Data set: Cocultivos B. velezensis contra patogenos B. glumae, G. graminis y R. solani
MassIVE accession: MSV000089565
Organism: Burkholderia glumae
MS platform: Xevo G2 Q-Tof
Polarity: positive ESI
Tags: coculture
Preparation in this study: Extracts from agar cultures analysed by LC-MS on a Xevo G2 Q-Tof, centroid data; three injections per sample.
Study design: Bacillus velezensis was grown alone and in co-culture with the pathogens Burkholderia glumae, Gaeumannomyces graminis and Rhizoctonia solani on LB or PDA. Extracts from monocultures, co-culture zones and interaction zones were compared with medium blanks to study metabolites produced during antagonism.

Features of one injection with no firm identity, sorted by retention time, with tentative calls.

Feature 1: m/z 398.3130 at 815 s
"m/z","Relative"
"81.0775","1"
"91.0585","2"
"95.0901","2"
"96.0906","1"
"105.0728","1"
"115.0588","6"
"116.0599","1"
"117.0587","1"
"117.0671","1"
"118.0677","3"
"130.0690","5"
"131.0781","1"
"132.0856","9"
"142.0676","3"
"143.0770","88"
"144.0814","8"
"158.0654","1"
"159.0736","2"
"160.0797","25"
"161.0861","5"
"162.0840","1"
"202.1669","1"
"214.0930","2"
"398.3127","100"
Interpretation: Tentative formulas, best first: C23H44NO2S+ 0.13. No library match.

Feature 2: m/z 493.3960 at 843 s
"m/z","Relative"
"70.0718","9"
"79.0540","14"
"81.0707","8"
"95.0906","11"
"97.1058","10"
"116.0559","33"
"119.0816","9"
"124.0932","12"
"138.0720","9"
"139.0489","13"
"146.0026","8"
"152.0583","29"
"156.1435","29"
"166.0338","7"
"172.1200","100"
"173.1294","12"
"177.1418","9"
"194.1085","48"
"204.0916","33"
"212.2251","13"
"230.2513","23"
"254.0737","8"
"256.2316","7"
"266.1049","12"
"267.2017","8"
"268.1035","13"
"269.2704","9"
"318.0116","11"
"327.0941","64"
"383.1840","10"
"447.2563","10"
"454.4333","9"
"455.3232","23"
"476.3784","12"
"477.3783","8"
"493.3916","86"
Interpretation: Low-mass fragments fit 172.1200 C6H14N5O+, 119.0816 C4H11N2O2+, 81.0707 C6H9+, 79.0540 C6H7+. No confident formula. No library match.

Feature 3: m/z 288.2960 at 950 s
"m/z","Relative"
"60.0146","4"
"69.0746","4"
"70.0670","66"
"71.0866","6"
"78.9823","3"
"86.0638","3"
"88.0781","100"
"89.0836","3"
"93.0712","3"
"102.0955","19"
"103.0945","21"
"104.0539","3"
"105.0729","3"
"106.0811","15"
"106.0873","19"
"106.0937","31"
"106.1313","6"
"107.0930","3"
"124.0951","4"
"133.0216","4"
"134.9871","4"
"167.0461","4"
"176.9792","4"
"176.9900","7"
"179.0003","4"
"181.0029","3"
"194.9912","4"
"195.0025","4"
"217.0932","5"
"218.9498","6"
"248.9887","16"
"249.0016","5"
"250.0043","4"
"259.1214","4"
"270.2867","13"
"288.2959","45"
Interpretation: Low-mass fragments fit 71.0866 C5H11+. No confident formula. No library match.
